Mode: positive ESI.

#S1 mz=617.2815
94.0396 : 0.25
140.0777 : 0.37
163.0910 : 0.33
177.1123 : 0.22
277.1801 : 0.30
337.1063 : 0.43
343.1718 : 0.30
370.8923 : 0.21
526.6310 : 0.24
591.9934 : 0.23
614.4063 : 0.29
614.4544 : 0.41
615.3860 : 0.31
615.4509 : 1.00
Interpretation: Small ions: 94.0396 C4H4N3+. Eluted at 441 s.

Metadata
Organism: Homo sapiens
Mass spectrometer: maXis
Sample metadata: material: feces
Title: Danone fermentation study
MassIVE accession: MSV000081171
